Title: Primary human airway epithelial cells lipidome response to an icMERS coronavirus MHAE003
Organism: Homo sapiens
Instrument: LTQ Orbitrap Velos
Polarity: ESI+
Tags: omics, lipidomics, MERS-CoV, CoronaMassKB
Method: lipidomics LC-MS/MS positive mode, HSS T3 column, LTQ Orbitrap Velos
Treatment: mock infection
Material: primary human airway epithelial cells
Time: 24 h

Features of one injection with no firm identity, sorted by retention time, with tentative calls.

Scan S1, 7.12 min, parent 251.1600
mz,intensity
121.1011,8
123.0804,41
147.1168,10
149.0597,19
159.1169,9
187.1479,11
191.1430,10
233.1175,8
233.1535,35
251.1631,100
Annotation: Not annotated.

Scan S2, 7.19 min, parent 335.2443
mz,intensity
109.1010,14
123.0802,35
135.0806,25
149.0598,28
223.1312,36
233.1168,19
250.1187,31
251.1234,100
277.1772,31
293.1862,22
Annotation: By mass alone: 109.1010 C8H13+.

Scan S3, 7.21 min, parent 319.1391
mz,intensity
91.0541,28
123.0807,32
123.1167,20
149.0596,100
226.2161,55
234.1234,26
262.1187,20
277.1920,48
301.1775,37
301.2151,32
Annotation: Tentatively Acetyltriethyl citrate, CCOC(=O)CC(CC(=O)OCC)(OC(C)=O)C(=O)OCC (C14H22O8, [M+H]+). A better scan would help confirm this. Confidence 0.54.
Ranked candidates for C14H22O8 [M+H]+: Acetyltriethyl citrate, CCOC(=O)CC(CC(=O)OCC)(OC(C)=O)C(=O)OCC, p=54%; not listed, p=46%
Peaks: 91.0541 C7H7+; 123.0807 C8H11O+; 123.1167 C9H15+; 149.0596 C9H9O2+

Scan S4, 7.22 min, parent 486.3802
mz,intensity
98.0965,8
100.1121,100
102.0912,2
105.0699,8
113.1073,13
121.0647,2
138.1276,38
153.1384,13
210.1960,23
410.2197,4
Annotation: By mass alone: 153.1384 C9H17N2+, 138.1276 C9H16N+, 113.1073 C6H13N2+, 105.0699 C8H9+, 100.1121 C6H14N+, 98.0965 C6H12N+. Ranked ion formulas (unconfirmed): C28H48N5O2+ (score 0.13, explains 91%).

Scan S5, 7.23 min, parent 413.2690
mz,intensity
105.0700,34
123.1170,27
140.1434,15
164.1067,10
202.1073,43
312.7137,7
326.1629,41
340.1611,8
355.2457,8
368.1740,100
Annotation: By mass alone: 140.1434 C9H18N+, 123.1170 C9H15+, 105.0700 C8H9+.

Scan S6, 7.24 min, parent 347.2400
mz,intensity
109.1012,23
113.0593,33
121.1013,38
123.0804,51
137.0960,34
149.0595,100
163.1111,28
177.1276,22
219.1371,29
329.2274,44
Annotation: By mass alone: 121.1013 C9H13+, 109.1012 C8H13+.

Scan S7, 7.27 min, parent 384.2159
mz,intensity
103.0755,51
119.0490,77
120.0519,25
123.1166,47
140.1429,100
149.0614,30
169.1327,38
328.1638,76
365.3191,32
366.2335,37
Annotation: By mass alone: 140.1429 C9H18N+, 123.1166 C9H15+.

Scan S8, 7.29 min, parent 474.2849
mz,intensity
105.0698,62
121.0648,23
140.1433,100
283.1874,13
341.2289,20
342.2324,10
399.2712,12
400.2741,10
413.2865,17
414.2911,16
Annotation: By mass alone: 140.1433 C9H18N+, 105.0698 C8H9+.

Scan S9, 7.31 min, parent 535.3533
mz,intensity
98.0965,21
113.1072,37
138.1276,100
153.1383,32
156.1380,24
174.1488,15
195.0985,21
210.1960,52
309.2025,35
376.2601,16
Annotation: By mass alone: 153.1383 C9H17N2+, 138.1276 C9H16N+, 113.1072 C6H13N2+, 98.0965 C6H12N+.

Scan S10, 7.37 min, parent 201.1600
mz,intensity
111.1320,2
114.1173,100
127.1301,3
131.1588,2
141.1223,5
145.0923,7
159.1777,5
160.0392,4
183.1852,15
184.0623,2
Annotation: Tentative composition C10H21N2O2+. A better scan would help confirm this. Much of the strong signal is not assigned to this ion.

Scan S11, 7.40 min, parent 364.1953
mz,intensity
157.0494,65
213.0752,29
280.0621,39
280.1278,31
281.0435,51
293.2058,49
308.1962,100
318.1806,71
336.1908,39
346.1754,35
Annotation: Not annotated.

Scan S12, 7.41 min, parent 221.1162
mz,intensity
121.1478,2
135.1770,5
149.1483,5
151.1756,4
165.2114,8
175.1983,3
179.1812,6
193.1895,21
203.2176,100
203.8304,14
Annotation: Ion formula C13H17O3+; adduct and structure open. A better scan would help confirm this. Much of the strong signal is not assigned to this ion.

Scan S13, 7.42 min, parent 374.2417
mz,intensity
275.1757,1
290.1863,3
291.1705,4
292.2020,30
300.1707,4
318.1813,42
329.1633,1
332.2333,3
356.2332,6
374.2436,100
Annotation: Losses from the precursor: H2O to 356.2332, C4H8 to 318.1813. Ranked ion formulas (unconfirmed): C21H32N3O3+ (score 0.87, explains 96%). The first would be C21H31N3O3 as [M+H]+. If C21H32N3O3+: peaks explained: 356.2332 C21H30N3O2+, 332.2333 C19H30N3O2+, 318.1813 C17H24N3O3+, 300.1707 C17H22N3O2+, 292.2020 C16H26N3O2+, 291.1705 C16H23N2O3+, 290.1863 C16H24N3O2+.

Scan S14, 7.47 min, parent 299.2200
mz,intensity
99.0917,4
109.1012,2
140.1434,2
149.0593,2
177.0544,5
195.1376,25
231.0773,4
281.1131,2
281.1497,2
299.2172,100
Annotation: By mass alone: 140.1434 C9H18N+, 109.1012 C8H13+, 99.0917 C5H11N2+. Ranked ion formulas (unconfirmed): C17H31O4+ (score 0.30, explains 42%).

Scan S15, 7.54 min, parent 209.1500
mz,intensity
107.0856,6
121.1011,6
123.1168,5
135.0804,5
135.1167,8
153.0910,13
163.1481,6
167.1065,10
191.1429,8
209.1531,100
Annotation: Unassigned.

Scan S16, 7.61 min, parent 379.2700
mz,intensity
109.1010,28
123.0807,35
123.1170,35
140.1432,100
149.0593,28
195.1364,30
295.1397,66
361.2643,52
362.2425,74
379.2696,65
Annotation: Tentative composition C20H35N4O3+. Confidence 0.58.
Peaks: 109.1010 C8H13+; 123.0807 C8H11O+; 123.1170 C9H15+; 140.1432 C9H18N+; 149.0593 C9H9O2+; 362.2425 C20H32N3O3+ (loss of NH3); 379.2696 C20H35N4O3+ precursor

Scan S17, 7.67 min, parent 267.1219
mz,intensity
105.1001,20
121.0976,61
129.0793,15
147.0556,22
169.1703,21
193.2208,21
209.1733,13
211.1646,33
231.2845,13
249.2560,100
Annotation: Ion formula C14H19O5+; adduct and structure open. A better scan would help confirm this. Much of the strong signal is not assigned to this ion.

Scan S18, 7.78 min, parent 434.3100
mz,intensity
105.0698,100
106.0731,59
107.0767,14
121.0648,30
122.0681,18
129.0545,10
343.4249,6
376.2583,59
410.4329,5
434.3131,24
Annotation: By mass alone: 105.0698 C8H9+.

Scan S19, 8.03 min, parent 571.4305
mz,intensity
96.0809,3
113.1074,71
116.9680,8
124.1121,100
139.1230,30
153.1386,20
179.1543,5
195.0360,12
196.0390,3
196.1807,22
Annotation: By mass alone: 153.1386 C9H17N2+, 139.1230 C8H15N2+, 124.1121 C8H14N+, 113.1074 C6H13N2+. Ranked ion formulas (unconfirmed): C31H59N2O7+ (score 0.39, explains 94%).

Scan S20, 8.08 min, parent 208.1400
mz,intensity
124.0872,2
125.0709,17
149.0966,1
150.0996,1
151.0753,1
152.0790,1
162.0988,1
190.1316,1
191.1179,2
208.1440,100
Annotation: Unassigned.

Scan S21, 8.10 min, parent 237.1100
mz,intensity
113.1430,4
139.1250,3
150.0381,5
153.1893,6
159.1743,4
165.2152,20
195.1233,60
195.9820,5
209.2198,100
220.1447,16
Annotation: Ion formula C13H17O4+; adduct and structure open. A better scan would help confirm this. Much of the strong signal is not assigned to this ion.

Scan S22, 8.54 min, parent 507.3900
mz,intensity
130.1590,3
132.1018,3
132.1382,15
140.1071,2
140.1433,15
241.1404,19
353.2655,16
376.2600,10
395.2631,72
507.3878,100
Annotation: By mass alone: 140.1433 C9H18N+, 132.1382 C7H18NO+.

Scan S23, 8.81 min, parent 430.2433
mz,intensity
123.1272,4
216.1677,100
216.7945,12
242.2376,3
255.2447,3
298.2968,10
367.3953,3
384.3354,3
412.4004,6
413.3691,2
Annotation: Ion formula C21H36NO8+; adduct and structure open. A better scan would help confirm this. Much of the strong signal is not assigned to this ion.

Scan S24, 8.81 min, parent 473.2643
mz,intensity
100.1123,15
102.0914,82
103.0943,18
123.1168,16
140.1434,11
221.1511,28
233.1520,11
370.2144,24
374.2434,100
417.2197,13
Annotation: By mass alone: 140.1434 C9H18N+, 123.1168 C9H15+, 100.1123 C6H14N+.

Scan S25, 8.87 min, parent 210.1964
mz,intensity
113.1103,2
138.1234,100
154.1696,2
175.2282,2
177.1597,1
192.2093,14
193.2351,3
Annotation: Tentative composition C12H24N3+. A better scan would help confirm this. Much of the strong signal is not assigned to this ion.

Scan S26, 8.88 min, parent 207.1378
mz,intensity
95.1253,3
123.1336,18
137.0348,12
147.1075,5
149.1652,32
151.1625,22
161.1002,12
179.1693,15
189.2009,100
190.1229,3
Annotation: Ion formula C13H19O2+; adduct and structure open. A better scan would help confirm this. Much of the strong signal is not assigned to this ion.

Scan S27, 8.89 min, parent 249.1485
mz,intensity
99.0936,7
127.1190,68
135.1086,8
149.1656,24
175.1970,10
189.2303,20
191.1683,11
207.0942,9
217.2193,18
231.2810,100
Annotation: Tentative composition C15H21O3+. A better scan would help confirm this. Much of the strong signal is not assigned to this ion.

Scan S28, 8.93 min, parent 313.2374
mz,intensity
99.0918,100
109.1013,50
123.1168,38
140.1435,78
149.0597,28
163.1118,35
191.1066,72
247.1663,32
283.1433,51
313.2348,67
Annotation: By mass alone: 140.1435 C9H18N+, 123.1168 C9H15+, 109.1013 C8H13+, 99.0918 C5H11N2+.

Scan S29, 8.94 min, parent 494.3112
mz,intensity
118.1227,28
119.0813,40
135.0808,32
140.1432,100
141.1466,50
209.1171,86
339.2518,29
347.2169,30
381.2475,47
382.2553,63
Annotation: Tentative composition C27H44NO7+. A better scan would help confirm this. Confidence 0.82.
Peaks: 135.0808 C9H11O+; 209.1171 C12H17O3+; 339.2518 C20H35O4+

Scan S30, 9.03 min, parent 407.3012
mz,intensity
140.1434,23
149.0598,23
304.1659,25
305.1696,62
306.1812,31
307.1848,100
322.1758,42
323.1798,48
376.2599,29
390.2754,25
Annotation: Tentative composition C22H39N4O3+. A better scan would help confirm this.

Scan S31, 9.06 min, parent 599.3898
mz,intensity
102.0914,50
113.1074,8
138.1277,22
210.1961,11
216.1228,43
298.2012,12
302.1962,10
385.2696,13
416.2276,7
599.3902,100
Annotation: By mass alone: 138.1277 C9H16N+, 113.1074 C6H13N2+. Ranked ion formulas (unconfirmed): C31H55N2O9+ (score 0.10, explains 94%).

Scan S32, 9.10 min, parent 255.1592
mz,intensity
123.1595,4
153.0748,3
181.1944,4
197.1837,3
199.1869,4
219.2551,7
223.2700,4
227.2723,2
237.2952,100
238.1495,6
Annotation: Tentative composition C14H23O4+. A better scan would help confirm this. Much of the strong signal is not assigned to this ion.

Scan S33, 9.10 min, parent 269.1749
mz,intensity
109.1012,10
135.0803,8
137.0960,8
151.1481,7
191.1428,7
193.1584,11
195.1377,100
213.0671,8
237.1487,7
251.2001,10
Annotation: Likely formula C15H24O4 ([M+H]+, ion C15H25O4+). Confidence 0.90.
Peaks: 109.1012 C8H13+; 135.0803 C9H11O+; 137.0960 C9H13O+; 151.1481 C11H19+; 191.1428 C13H19O+ (loss of C2H6O3); 193.1584 C13H21O+ (loss of C2H4O3); 195.1377 C12H19O2+ (loss of C3H6O2); 237.1487 C14H21O3+ (loss of CH4O)

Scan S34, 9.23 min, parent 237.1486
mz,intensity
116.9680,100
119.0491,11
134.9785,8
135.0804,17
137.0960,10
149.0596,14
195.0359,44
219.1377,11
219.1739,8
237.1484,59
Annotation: Likely formula C14H20O3 ([M+H]+, ion C14H21O3+). Much of the strong signal is not assigned to this ion.
